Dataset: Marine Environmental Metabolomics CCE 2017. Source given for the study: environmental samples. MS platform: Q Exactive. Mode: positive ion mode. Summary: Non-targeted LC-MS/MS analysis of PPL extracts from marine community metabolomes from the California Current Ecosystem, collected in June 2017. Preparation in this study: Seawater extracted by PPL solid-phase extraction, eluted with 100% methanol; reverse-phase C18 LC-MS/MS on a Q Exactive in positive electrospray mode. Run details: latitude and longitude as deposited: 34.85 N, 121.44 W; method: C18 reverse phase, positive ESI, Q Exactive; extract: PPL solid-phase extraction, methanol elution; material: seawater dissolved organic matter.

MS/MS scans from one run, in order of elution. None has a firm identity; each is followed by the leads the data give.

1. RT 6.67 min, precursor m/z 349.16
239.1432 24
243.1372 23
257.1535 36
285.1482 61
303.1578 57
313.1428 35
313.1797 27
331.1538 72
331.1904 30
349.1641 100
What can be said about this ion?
Likely calcium adduct ion: CaC14H31NO4S+. Estimated probability 0.56.

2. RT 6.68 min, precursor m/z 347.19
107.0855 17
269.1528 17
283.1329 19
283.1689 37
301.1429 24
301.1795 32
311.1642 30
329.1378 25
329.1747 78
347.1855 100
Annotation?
By mass alone: 107.0855 C8H11+.

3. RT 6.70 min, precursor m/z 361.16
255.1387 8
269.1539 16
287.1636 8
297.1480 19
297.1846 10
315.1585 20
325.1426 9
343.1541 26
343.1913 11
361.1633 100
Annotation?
No confident match or formula.

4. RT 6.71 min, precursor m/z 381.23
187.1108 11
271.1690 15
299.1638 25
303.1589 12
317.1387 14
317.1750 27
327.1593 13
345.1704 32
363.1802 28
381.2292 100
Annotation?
Unassigned.

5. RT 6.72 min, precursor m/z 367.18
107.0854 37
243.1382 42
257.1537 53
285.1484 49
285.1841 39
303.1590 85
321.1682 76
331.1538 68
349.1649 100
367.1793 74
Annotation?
Likely calcium adduct ion: CaC18H31O5+. Estimated probability 0.54.

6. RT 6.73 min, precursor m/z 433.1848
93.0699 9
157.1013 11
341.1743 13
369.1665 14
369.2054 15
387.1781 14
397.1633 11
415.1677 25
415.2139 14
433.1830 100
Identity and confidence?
By mass alone: 93.0699 C7H9+.

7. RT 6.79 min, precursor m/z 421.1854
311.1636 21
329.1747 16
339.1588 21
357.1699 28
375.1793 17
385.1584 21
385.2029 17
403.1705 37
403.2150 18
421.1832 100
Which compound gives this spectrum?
Unassigned.

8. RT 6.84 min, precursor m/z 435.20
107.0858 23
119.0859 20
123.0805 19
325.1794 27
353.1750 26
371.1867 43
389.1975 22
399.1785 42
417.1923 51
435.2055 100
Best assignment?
By mass alone: 123.0805 C8H11O+, 119.0859 C9H11+, 107.0858 C8H11+.

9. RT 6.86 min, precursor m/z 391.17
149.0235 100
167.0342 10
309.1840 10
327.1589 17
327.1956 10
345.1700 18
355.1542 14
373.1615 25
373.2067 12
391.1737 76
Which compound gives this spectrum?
Likely calcium adduct ion: CaC16H33NO5S+. Estimated probability 0.53.

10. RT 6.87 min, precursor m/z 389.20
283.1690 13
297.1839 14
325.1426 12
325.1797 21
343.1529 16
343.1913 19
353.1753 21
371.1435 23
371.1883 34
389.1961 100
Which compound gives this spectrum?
Reads as metal adduct ion. Estimated probability 0.61.

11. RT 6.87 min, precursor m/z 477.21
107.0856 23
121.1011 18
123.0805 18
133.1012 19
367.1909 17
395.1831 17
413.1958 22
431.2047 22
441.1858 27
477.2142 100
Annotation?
By mass alone: 133.1012 C10H13+, 123.0805 C8H11O+, 121.1011 C9H13+, 107.0856 C8H11+.

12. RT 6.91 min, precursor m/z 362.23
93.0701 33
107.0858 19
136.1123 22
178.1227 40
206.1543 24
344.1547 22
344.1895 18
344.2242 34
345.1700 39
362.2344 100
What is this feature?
By mass alone: 136.1123 C9H14N+, 107.0858 C8H11+, 93.0701 C7H9+.

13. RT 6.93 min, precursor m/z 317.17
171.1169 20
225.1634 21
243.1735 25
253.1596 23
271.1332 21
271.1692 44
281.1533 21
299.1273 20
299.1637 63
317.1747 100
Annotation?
Likely calcium adduct ion: CaC14H31NO2S+. Estimated probability 0.60.

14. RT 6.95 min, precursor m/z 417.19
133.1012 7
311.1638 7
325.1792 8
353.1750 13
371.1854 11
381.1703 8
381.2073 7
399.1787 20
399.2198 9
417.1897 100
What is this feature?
By mass alone: 133.1012 C10H13+.

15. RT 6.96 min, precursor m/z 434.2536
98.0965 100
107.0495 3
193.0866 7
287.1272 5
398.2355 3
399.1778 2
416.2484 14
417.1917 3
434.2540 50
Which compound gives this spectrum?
By mass alone: 98.0965 C6H12N+.

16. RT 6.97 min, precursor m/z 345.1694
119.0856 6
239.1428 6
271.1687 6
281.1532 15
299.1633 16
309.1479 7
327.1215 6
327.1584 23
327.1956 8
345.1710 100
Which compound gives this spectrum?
By mass alone: 119.0856 C9H11+.

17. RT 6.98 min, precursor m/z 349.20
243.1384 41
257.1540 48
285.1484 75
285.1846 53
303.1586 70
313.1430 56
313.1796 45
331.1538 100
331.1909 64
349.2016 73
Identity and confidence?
Unassigned.

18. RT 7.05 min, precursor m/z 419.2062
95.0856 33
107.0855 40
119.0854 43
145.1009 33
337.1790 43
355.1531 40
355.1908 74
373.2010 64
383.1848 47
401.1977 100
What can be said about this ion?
By mass alone: 145.1009 C11H13+, 119.0854 C9H11+, 107.0855 C8H11+, 95.0856 C7H11+.

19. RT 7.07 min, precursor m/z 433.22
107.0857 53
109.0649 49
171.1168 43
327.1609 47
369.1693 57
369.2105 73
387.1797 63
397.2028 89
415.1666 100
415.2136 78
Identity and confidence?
By mass alone: 171.1168 C13H15+, 109.0649 C7H9O+, 107.0857 C8H11+.

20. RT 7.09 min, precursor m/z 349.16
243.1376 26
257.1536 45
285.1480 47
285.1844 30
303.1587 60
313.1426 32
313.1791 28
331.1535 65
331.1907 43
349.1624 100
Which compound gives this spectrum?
Likely calcium adduct ion: CaC14H31NO4S+. Estimated probability 0.56.

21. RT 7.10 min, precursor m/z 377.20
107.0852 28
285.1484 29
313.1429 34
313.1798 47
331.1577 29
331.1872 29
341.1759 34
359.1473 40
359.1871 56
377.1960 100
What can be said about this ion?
Likely calcium adduct ion: CaC17H36NO3Cl+. Estimated probability 0.52.

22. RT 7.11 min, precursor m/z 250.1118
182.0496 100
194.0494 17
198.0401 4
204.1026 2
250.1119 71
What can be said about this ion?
No annotation.

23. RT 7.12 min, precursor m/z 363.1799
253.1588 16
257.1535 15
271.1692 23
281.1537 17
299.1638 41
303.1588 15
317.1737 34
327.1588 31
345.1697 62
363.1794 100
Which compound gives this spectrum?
No confident match or formula.

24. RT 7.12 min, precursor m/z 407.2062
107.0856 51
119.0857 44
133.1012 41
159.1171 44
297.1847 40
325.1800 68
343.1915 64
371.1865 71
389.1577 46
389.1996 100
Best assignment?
By mass alone: 159.1171 C12H15+, 133.1012 C10H13+, 119.0857 C9H11+, 107.0856 C8H11+.

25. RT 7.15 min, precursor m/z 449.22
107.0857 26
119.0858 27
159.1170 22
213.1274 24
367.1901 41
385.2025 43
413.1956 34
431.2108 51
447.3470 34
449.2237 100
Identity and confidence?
By mass alone: 159.1170 C12H15+, 119.0858 C9H11+, 107.0857 C8H11+.

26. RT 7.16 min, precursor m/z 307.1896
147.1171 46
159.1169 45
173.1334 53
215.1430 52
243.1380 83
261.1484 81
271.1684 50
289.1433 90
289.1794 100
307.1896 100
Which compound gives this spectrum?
By mass alone: 159.1169 C12H15+, 147.1171 C11H15+.

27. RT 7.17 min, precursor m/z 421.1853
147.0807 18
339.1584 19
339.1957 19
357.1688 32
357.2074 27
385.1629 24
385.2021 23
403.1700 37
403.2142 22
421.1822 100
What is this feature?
Unknown.

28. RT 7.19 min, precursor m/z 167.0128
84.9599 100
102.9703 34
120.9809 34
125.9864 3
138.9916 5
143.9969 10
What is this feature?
Reads as inorganic or metal-containing ion. Estimated probability 0.80.

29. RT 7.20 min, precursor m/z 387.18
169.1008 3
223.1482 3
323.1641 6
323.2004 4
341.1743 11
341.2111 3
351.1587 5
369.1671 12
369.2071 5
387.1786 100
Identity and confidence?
By mass alone: 169.1008 C13H13+.

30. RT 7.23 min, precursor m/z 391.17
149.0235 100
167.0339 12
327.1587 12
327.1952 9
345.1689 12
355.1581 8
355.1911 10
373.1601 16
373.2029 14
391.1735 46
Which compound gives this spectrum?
Likely calcium adduct ion: CaC16H33NO5S+. Estimated probability 0.53.

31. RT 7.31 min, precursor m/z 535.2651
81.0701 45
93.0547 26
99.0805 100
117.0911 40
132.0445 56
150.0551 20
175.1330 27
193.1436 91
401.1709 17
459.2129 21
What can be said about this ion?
By mass alone: 117.0911 C6H13O2+, 99.0805 C6H11O+, 93.0547 C3H9O3+, 81.0701 C6H9+.

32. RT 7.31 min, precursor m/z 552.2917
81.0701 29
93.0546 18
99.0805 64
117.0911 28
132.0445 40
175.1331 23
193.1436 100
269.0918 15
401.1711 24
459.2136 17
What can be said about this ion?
By mass alone: 117.0911 C6H13O2+, 99.0805 C6H11O+, 93.0546 C3H9O3+, 81.0701 C6H9+.

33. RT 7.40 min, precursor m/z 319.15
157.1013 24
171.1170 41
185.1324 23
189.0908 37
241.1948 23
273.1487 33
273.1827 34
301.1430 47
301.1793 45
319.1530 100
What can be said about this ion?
Not annotated.

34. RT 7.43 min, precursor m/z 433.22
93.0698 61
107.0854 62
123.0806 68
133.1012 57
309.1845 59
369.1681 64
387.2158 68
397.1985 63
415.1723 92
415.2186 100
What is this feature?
By mass alone: 133.1012 C10H13+, 123.0806 C8H11O+, 107.0854 C8H11+, 93.0698 C7H9+.
